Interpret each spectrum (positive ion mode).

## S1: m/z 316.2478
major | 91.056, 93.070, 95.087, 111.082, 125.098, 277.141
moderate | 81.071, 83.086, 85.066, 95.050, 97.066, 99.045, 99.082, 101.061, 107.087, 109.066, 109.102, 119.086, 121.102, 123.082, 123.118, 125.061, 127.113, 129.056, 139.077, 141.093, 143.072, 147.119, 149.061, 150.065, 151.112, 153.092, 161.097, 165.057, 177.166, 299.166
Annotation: Tentative composition C17H34NO4+. tR 254 s.

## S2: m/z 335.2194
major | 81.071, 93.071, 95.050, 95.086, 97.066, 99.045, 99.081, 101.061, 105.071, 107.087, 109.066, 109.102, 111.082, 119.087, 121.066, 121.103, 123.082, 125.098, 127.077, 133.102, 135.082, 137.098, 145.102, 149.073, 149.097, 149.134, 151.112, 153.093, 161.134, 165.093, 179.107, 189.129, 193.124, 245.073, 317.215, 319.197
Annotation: Low-mass fragments fit 151.112 C10H15O+, 133.102 C10H13+, 95.086 C7H11+. No confident formula. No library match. tR 260 s.

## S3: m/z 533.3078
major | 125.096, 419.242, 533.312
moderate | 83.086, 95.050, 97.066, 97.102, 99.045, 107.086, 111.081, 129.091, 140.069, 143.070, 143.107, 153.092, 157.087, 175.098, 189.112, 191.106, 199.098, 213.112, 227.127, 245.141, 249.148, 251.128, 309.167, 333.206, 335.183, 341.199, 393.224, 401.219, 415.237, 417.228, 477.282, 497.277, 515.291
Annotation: Low-mass fragments fit 157.087 C8H13O3+, 143.107 C8H15O2+, 143.070 C7H11O3+, 129.091 C7H13O2+, 111.081 C7H11O+, 107.086 C8H11+, 97.102 C7H13+, 83.086 C6H11+. No confident formula. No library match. tR 256 s.

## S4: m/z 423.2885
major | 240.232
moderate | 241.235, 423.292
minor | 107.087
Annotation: Tentatively CCCCCCCCCCCC(=O)NCCC[N+](C)(C)CC(O)CS(=O)(=O)[O-] or a related isomer (C20H42N2O5S, [M+H]+). This ion alone may not settle the call. tR 257 s.
Assigned peaks: 423.292: C20H43N2O5S+ precursor | 240.232: C15H30NO+

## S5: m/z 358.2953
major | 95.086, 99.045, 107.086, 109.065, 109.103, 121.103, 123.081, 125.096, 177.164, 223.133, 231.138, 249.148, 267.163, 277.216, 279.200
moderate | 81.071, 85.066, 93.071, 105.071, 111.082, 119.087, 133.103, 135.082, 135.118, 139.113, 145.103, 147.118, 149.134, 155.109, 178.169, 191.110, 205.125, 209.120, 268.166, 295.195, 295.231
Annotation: Low-mass fragments fit 109.065 C7H9O+, 107.086 C8H11+, 99.045 C5H7O2+, 95.086 C7H11+. Tentative formulas, best first: C20H40NO4+ (score 0.41, explains 44%). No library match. tR 261 s.

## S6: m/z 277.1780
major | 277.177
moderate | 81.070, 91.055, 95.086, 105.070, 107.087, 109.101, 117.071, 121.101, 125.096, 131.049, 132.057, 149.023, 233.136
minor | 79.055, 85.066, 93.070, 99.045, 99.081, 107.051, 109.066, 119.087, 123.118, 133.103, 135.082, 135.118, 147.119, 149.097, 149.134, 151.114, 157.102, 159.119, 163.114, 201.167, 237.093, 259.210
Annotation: Low-mass fragments fit 121.101 C9H13+, 109.101 C8H13+, 95.086 C7H11+, 93.070 C7H9+, 81.070 C6H9+. No confident formula. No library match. tR 264 s.

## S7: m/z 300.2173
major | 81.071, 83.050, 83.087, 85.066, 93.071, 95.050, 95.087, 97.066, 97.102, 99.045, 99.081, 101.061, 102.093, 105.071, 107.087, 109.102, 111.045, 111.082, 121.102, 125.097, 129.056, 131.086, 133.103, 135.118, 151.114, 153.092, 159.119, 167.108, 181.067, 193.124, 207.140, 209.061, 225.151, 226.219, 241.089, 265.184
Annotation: Composition C16H30NO4+; not identified further. tR 255 s.

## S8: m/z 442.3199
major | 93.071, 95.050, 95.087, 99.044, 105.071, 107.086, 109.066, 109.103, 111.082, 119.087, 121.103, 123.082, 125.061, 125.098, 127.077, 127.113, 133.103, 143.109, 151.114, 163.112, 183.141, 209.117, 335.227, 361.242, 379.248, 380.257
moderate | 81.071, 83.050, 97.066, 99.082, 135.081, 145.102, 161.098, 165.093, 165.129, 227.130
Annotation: Low-mass fragments fit 163.112 C11H15O+, 135.081 C9H11O+, 107.086 C8H11+, 99.044 C5H7O2+. No confident formula. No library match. tR 261 s.

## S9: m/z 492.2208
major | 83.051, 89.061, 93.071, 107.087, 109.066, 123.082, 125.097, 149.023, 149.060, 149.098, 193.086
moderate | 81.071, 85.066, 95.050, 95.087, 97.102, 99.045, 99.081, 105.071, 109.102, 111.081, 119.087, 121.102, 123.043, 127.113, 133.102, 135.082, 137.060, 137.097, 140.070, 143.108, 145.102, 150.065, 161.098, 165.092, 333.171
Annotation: Low-mass fragments fit 165.092 C10H13O2+, 137.060 C8H9O2+, 121.102 C9H13+, 111.081 C7H11O+. No confident formula. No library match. tR 259 s.

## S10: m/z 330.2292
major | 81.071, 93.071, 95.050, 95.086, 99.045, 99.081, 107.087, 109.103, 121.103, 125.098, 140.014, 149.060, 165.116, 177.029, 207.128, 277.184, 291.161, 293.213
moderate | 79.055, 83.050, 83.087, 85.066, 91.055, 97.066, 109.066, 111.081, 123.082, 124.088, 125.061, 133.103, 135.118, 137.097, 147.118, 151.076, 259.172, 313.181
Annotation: Low-mass fragments fit 111.081 C7H11O+, 95.086 C7H11+, 95.050 C6H7O+. No confident formula. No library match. tR 254 s.

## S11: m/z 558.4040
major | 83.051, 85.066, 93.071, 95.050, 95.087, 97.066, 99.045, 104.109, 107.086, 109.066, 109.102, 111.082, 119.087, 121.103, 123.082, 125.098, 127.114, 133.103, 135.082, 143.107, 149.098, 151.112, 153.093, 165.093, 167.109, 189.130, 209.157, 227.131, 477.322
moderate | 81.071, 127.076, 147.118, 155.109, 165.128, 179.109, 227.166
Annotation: Low-mass fragments fit 165.128 C11H17O+, 151.112 C10H15O+, 143.107 C8H15O2+, 127.076 C7H11O2+, 109.102 C8H13+, 107.086 C8H11+, 99.045 C5H7O2+, 95.050 C6H7O+. No confident formula. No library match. tR 260 s.

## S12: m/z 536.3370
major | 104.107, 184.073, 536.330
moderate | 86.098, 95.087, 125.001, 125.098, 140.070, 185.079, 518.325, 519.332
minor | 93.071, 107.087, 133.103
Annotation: Tentatively the lipid LPC 18:2;O (C26H50NO8P, [M+H]+). tR 262 s.
Assigned peaks: 536.330: C26H51NO8P+ precursor | 518.325: C26H49NO7P+ (H2O lost) | 184.073: C5H15NO4P+ | 140.070: C7H10NO2+ | 104.107: C5H14NO+

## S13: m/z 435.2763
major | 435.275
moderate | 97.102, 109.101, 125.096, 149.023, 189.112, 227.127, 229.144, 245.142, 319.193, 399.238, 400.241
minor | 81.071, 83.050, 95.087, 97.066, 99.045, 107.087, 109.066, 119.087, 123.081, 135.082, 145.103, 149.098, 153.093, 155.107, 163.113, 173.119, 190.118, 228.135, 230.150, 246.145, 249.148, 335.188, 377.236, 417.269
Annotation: Tentative composition C21H40NO8+. What was isolated is the M+1 isotope of that ion. tR 259 s.

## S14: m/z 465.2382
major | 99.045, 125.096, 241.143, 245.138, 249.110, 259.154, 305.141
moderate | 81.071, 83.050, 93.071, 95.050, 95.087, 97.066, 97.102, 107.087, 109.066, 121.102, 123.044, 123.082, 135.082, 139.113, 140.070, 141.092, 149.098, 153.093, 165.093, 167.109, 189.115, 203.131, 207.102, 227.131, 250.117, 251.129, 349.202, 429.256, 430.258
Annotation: Low-mass fragments fit 141.092 C8H13O2+, 99.045 C5H7O2+, 97.102 C7H13+. No confident formula. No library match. tR 254 s.

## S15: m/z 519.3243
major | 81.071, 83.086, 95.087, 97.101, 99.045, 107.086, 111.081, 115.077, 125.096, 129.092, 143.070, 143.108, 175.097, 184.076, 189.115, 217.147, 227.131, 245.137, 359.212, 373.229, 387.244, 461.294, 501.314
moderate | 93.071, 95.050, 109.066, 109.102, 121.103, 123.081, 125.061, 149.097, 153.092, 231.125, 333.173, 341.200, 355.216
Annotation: Losses from the precursor: H2O to 501.314. Tentative formulas, best first: C29H47N2O4S+ (score 0.51, explains 72%). If C29H47N2O4S+: fragment formulas: 501.314 C29H45N2O3S+, 387.244 C26H31N2O+, 184.076 C12H10NO+, 175.097 C8H15O4+, 149.097 C10H13O+, 143.070 C7H11O3+, 125.061 C7H9O2+, 111.081 C7H11O+, 109.102 C8H13+, 109.066 C7H9O+, 107.086 C8H11+, 97.101 C7H13+, 93.071 C7H9+, 83.086 C6H11+. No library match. tR 260 s.

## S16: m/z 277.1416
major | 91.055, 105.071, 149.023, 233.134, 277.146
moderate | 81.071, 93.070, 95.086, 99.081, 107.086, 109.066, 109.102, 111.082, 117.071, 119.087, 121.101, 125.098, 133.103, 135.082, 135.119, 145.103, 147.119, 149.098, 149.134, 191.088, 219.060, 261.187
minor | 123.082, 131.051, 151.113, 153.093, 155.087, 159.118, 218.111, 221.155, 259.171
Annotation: Low-mass fragments fit 121.101 C9H13+, 109.102 C8H13+, 107.086 C8H11+, 95.086 C7H11+, 93.070 C7H9+, 91.055 C7H7+, 81.071 C6H9+. Possible markers: 91.055 (benzyl or tropylium). No confident formula. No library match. tR 255 s.

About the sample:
Source given for the study: drinking fountain
Acquired on: Q Exactive
Preparation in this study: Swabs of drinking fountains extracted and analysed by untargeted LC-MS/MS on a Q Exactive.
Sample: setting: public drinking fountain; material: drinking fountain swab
Data set: Wide MS Course Human Habitat Group 5
